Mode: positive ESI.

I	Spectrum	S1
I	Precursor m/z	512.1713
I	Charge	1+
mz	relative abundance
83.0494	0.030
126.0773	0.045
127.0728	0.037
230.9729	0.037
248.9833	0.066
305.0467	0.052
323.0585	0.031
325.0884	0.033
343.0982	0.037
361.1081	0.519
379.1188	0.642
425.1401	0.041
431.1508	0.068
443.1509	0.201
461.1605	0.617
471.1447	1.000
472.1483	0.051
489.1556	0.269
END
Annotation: Tentative formulas, best first: C18H30N3O14+ 0.11. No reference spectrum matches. Retention 225 s.

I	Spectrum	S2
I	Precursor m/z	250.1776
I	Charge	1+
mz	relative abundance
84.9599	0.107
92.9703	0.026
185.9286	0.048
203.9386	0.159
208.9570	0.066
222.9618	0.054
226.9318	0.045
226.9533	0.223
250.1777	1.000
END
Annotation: Ion formula C13H25NNaO2+; adduct and structure open. This ion alone may not settle the call. Retention 188 s.

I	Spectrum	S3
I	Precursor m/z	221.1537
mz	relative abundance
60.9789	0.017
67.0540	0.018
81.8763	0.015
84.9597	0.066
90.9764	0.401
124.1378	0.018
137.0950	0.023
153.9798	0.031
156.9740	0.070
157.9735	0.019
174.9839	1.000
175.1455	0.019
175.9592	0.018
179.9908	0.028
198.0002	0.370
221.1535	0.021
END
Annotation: Best ion formula, uncertain: C14H21O2+. The call may need more than this one scan. Much of the strong signal is not assigned to this ion. Retention 13 s.

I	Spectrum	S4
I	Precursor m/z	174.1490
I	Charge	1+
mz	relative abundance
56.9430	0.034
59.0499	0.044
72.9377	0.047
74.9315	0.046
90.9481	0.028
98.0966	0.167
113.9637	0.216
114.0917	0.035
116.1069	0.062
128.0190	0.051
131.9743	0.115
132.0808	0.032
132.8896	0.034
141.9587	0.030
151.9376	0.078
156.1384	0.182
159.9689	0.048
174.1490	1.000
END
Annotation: Likely formula C9H19NO2 ([M+H]+, ion C9H20NO2+). Retention 20 s.

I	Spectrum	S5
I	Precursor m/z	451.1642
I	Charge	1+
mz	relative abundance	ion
57.0705	0.152	C4H9+
83.0496	0.404	C5H7O+
117.0101	0.286
135.0207	0.098	C4H8O3P+
147.0206	0.086	C5H8O3P+
165.0313	0.330	C5H10O4P+
175.0153	0.677	C6H8O4P+
275.0682	0.133
321.0302	0.096	C11H15O7P2+
331.1304	0.855
336.8636	0.098
354.8738	0.240
377.0904	0.257	C15H23O7P2+
382.8710	0.130
387.1932	0.269
395.1016	0.431	C15H25O8P2+
433.1537	0.215	C19H31O7P2+
451.1645	1.000	precursor
END
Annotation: Best ion formula, uncertain: C19H33O8P2+. Retention 200 s.

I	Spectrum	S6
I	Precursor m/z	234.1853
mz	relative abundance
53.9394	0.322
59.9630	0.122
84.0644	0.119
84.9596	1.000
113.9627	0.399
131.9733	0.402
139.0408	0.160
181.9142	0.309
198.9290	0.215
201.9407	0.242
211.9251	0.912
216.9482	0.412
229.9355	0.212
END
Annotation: Best ion formula, uncertain: C15H24NO+. Much of the strong signal is not assigned to this ion. Retention 13 s.

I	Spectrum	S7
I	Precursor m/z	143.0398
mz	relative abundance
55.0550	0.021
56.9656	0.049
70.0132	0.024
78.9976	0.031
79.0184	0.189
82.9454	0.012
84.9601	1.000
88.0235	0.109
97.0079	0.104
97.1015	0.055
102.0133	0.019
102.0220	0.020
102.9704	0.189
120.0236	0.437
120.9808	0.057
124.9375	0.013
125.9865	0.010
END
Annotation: No formula scored well. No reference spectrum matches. Retention 15 s.

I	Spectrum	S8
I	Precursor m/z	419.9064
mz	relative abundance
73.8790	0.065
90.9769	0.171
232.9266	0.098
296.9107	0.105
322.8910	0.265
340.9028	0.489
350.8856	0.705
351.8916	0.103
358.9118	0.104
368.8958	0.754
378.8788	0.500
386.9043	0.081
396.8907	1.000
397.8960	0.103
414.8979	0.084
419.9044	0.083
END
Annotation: Reads as inorganic or metal-containing ion. Retention 144 s.

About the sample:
Species: Homo sapiens
Study design: Extracts of sunitinib-resistant clear cell renal cell carcinoma cells (Caki-1-SR) were treated with single drugs or an optimized four-drug combination, and compared with untreated control cells. Lipid and drug metabolites were profiled by LC-HRMS/MS in positive mode to understand the mechanism of the combination.
Sample: treatment: sham control; material: cancer cell extract; method: positive mode LC-MS, Q Exactive
Project: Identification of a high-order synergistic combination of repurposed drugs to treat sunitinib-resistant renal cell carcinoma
